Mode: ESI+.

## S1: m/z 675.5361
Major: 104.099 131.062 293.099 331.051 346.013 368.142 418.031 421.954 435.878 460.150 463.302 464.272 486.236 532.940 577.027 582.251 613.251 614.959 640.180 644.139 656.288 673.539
Tentative composition C37H76N2O6P+. A better scan would help confirm this. Much of the strong signal is not assigned to this ion. tR 8.2 min.

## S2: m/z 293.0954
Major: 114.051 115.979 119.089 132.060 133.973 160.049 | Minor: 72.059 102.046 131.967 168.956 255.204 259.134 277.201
Tentative composition C10H17N2O8+. Much of the strong signal is not assigned to this ion. tR 7.8 min.

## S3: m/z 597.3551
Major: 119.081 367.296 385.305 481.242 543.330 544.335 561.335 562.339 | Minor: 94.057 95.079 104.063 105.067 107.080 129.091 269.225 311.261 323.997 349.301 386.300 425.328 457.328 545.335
Neutral losses: 2 H2O to 561.335. By mass alone: 119.081 C4H11N2O2+, 107.080 C3H11N2O2+. No formula scored well. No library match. tR 7.7 min.

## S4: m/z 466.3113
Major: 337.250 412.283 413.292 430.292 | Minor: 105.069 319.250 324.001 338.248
Tentatively glycocholic acid, CC(CCC(=O)NCC(=O)O)C1CCC2C3C(O)CC4CC(O)CCC4(C)C3CC(O)C12C (C26H43NO6, [M+H]+). Likely class: Steroids and steroid derivatives. (p = 0.55). tR 7.8 min.
Possible structures for C26H43NO6 [M+H]+ (probability): 55% glycocholic acid, CC(CCC(=O)NCC(=O)O)C1CCC2C3C(O)CC4CC(O)CCC4(C)C3CC(O)C12C; 12% CC(CCC(=O)NCC(=O)O)C1CCC2C3(O)CCC4CC(O)CCC4(C)C3CC(O)C12C; 33% not listed
Annotated peaks: 105.069: C8H9+; 337.250: C24H33O+; 412.283: C26H38NO3+; 413.292: C26H39NO3+•; 430.292: C26H40NO4+

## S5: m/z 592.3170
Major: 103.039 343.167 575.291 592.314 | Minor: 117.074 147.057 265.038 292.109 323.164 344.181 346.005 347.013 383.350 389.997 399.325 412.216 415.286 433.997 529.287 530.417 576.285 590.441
Neutral losses: NH3 to 575.291. By mass alone: 103.039 C4H7O3+. Tentative formulas, best first: C31H50N3O4S2+ 0.08. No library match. tR 8.5 min.

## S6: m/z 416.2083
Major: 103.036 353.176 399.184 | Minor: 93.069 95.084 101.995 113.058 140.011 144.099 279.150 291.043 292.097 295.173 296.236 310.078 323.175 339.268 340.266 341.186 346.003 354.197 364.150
Neutral losses: NH3 to 399.184. By mass alone: 93.069 C7H9+. No formula scored well. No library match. tR 8.4 min.

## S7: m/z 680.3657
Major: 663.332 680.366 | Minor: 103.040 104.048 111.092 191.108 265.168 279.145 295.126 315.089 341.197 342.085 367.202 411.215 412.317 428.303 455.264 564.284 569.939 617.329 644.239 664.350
By mass alone: 111.092 C6H11N2+, 104.048 C7H6N+. No formula scored well. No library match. tR 7.4 min.

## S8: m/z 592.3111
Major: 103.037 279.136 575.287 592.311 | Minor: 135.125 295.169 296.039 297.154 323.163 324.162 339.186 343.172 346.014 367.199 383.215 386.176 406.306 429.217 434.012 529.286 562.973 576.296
Neutral losses: NH3 to 575.287. No formula scored well. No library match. tR 7.9 min.

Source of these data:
Organism: Homo sapiens
Instrument: micrOTOF-Q II
Project: Study on the metabolomics and lipidomics approach of cells infected by SARS-CoV-2 virus
